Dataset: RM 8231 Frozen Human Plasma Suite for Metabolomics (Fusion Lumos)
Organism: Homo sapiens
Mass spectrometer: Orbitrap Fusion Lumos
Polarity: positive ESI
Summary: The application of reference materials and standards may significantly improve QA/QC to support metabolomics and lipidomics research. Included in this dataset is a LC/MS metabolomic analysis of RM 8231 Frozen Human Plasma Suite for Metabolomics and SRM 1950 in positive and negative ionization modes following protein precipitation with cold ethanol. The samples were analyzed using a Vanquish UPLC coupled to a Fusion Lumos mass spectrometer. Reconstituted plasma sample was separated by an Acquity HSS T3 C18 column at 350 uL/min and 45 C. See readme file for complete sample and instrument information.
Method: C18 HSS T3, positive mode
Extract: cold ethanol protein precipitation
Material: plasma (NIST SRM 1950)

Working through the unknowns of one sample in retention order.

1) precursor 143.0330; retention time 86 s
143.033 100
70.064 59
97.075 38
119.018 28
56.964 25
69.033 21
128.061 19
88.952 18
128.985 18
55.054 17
Neutral losses: C2H2O3 to 69.033. Small ions: 69.033 C4H5O+, 55.054 C4H7+. No formula scored well. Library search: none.

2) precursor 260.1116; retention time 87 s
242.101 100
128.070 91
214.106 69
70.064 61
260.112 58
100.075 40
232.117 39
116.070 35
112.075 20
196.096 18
Ion formula C11H18NO6+; adduct and structure open. Class: Carboxylic acids and derivatives.
Chance of each structure for C11H19NO7 [M+H-H2O]+: O=C(CN1CCCC1C(=O)O)C(O)C(O)C(O)CO (0.34); N-(1-Deoxy-1-fructosyl)proline, O=C(O)C1CCCN1CC1(O)OC(CO)C(O)C1O (0.08); none of these (0.58)
Fragment ions: m/z 70.064 C4H8N+; m/z 100.075 C5H10NO+; m/z 112.075 C6H10NO+; m/z 116.070 C5H10NO2+; m/z 128.070 C6H10NO2+; m/z 196.096 C10H14NO3+ (loss of CH2O2 + H2O); m/z 214.106 C10H16NO4+ (loss of CH2O2); m/z 232.117 C10H18NO5+ (loss of CO); m/z 260.112 precursor

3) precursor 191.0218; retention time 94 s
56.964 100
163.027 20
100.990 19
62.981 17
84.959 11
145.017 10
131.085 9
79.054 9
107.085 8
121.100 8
Likely calcium adduct ion: CaC5H11O5+.

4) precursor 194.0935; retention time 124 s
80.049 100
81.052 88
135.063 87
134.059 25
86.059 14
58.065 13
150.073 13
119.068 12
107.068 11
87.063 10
Small ions: 86.059 C4H8NO+, 80.049 C5H6N+, 58.065 C3H8N+. No formula scored well. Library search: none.

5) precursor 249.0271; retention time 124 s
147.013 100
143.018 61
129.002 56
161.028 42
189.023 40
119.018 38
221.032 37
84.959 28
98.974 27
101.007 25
Neutral losses: CO to 221.032. No formula scored well. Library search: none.

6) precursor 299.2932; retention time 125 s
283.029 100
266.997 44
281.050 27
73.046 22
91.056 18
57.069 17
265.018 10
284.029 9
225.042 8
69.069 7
C19H39O2+; most likely C19H38O2 as [M+H]+. No structure assigned.

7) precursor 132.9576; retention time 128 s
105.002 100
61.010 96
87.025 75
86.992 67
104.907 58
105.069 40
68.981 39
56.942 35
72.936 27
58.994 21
Neutral losses: C2H4O2 to 72.936. No formula scored well. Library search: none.

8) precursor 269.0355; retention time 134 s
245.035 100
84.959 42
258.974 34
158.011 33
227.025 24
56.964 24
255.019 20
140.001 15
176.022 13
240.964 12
Likely calcium adduct ion: CaC7H17O6S+.

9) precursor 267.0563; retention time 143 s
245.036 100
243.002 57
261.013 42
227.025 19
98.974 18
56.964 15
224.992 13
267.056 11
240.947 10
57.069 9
Small ions: 57.069 C4H9+. No formula scored well. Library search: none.

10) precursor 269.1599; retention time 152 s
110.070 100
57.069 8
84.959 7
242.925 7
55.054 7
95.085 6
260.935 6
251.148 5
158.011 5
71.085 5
[M+H]+ of C12H20N4O3; a weak lead is Histidinyl-Isoleucine, CCC(C)C(NC(=O)C(N)Cc1c[nH]cn1)C(=O)O or something close to it.
Fragment ions: m/z 55.054 C4H7+; m/z 57.069 C4H9+; m/z 71.085 C5H11+; m/z 95.085 C7H11+; m/z 110.070 C5H8N3+; m/z 251.148 C12H19N4O2+ (loss of H2O)

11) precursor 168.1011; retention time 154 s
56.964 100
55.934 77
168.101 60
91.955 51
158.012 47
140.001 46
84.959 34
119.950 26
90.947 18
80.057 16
Tentative composition C9H14NO2+. Much of the strong signal is not assigned to this ion.

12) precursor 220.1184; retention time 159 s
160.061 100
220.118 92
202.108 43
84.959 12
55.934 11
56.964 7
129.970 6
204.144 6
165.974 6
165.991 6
[M+H]+ of C10H13N5O; a weak lead is Zeatin, CC(=CCNc1nc[nH]c2ncnc1-2)CO or something close to it. A better scan would help confirm this.
Chance of each structure for C10H13N5O [M+H]+: Zeatin, CC(=CCNc1nc[nH]c2ncnc1-2)CO (0.21); 2-(5-methyloxolan-2-yl)-7H-purin-6-amine, CC1CCC(c2nc(N)c3[nH]cnc3n2)O1 (0.03); none of these (0.76)
Fragment ions: m/z 160.061 C7H6N5+ (loss of C3H8O); m/z 202.108 C10H12N5+ (loss of H2O); m/z 220.118 precursor

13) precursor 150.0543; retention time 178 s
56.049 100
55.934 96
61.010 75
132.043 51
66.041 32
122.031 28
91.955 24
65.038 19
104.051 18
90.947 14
Ion formula C8H8NO2+; adduct and structure open. Much of the strong signal is not assigned to this ion.

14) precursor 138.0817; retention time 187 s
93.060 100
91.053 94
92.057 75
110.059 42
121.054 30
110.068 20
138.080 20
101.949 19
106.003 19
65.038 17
Neutral losses: NH3 to 121.054, CH3NO to 93.060. No formula scored well. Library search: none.

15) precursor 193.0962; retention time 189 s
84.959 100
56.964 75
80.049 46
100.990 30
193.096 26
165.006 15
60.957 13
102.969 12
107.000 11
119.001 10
Tentative composition C10H13N2O2+. Much of the strong signal is not assigned to this ion.

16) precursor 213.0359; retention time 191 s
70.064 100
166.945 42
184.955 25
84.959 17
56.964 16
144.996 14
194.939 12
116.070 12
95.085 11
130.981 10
No formula scored well. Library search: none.

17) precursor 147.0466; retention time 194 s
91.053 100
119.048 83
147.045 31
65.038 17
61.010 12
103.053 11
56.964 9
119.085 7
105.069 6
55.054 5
Tentative composition C6H11O2S+. The call may need more than this one scan.

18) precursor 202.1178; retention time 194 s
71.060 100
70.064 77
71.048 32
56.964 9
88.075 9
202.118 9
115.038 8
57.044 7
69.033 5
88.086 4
Ion formula C8H16N3O3+; adduct and structure open. A better scan would help confirm this.
Chance of each structure for C8H15N3O3 [M+H]+: 2-Oxo-5-(3,3-dimethylguanidine-1-yl)pentanoic acid, CN(C)C(N)=NCCCC(=O)C(=O)O (0.29); 5-(3,3'-dimethylguanidino)-2-oxopentanoate, CN=C(NC)NCCCC(=O)C(=O)O (0.27); none of these (0.44)
Fragment ions: m/z 57.044 C2H5N2+; m/z 69.033 C4H5O+; m/z 70.064 C4H8N+; m/z 71.048 C4H7O+; m/z 71.060 C3H7N2+; m/z 88.075 C4H10NO+; m/z 88.086 C3H10N3+; m/z 115.038 C5H7O3+ (loss of C3H9N3); m/z 202.118 precursor

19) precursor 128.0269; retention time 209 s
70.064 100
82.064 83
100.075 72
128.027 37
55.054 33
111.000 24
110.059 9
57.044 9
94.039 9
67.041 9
Neutral losses: NH3 to 111.000. Small ions: 94.039 C4H4N3+, 55.054 C4H7+. No formula scored well. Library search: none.

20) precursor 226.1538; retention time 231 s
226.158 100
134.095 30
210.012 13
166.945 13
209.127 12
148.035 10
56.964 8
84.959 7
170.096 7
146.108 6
Neutral losses: NH3 to 209.127. Small ions: 134.095 C9H12N+. No formula scored well. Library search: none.

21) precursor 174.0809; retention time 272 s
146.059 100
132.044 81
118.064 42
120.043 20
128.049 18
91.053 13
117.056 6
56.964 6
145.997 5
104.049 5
No formula scored well. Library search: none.

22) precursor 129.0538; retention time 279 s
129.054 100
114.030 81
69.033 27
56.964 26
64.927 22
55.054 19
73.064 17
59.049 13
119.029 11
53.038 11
C6H9O3+; most likely C6H8O3 as [M+H]+. No structure assigned.
Chance of each structure for C6H8O3 [M+H]+: 4-methoxy-3-methylfuran-2-ol, COc1coc(O)c1C (0.04); Sotolon, CC1=C(O)C(=O)OC1C (0.03); 2-Acetylbutyrolactone, CC(=O)C1CCOC1=O (0.03); none of these (0.90)
Fragment ions: m/z 53.038 C4H5+ (loss of C2H4O3); m/z 55.054 C4H7+ (loss of C2H2O3); m/z 59.049 C3H7O+ (loss of C3H2O2); m/z 69.033 C4H5O+ (loss of C2H4O2); m/z 73.064 C4H9O+ (loss of C2O2); m/z 129.054 precursor

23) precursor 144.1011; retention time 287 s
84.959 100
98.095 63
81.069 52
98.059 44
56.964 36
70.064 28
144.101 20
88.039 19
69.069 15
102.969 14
Ion formula C7H14NO2+; adduct and structure open.
Fragment ions: m/z 69.069 C5H9+ (loss of C2H5NO2); m/z 70.064 C4H8N+ (loss of C3H6O2); m/z 81.069 C6H9+ (loss of CH5NO2); m/z 88.039 C3H6NO2+ (loss of C4H8); m/z 98.059 C5H8NO+ (loss of C2H6O); m/z 98.095 C6H12N+ (loss of CH2O2); m/z 144.101 precursor

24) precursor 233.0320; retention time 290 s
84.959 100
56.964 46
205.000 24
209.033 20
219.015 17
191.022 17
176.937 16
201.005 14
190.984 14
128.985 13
Neutral losses: C2H4 to 205.000, CH4O to 201.005, C2H2O to 191.022, C3H6 to 190.984. No formula scored well. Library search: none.

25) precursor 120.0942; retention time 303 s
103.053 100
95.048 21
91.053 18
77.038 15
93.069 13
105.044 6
Small ions: 93.069 C7H9+, 91.053 C7H7+, 77.038 C6H5+. No formula scored well. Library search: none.

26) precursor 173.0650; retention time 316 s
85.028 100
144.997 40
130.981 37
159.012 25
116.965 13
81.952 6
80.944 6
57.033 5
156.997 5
No formula scored well. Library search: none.

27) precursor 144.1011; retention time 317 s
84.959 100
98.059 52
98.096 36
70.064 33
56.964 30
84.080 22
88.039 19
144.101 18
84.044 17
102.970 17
Ion formula C7H14NO2+; adduct and structure open.
Fragment ions: m/z 70.064 C4H8N+ (loss of C3H6O2); m/z 84.044 C4H6NO+ (loss of C3H8O); m/z 84.080 C5H10N+ (loss of C2H4O2); m/z 88.039 C3H6NO2+ (loss of C4H8); m/z 98.059 C5H8NO+ (loss of C2H6O); m/z 98.096 C6H12N+ (loss of CH2O2); m/z 144.101 precursor

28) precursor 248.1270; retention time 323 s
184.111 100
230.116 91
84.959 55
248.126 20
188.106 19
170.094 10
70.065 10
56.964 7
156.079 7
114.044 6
C14H18NO3+; most likely C14H17NO3 as [M+H]+. No structure assigned.
Fragment ions: m/z 70.065 C4H8N+; m/z 156.079 C11H10N+ (loss of C3H8O3); m/z 170.094 C12H12N+ (loss of C2H6O3); m/z 184.111 C13H14N+ (loss of CH2O2 + H2O); m/z 188.106 C12H14NO+ (loss of C2H4O2); m/z 230.116 C14H16NO2+ (loss of H2O); m/z 248.126 precursor

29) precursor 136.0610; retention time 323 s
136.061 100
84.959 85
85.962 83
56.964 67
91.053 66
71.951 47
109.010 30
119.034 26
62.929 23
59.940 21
Ion formula C5H6N5+; adduct and structure open. Much of the strong signal is not assigned to this ion.

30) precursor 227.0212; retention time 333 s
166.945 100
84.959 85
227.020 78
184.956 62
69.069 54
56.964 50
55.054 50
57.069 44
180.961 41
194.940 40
Small ions: 69.069 C5H9+, 57.069 C4H9+, 55.054 C4H7+. No formula scored well. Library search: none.

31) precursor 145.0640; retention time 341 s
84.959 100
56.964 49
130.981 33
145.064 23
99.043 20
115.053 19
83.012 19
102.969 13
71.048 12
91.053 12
Ion formula C10H9O+; adduct and structure open. Much of the strong signal is not assigned to this ion.

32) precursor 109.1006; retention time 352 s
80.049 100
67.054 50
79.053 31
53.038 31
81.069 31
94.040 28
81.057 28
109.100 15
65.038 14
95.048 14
Ion formula C8H13+; adduct and structure open. A better scan would help confirm this.

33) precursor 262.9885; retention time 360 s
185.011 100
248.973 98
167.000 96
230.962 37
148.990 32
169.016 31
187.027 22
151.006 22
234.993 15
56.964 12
Neutral losses: CO to 234.993, CH4O to 230.962. Candidate ion formulas, none certain: C5H13O6P2S+ (83% of fragment height). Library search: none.

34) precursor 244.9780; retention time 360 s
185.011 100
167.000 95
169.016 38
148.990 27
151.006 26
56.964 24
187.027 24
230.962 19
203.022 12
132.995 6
Likely calcium adduct ion: CaC7H9O5S+.
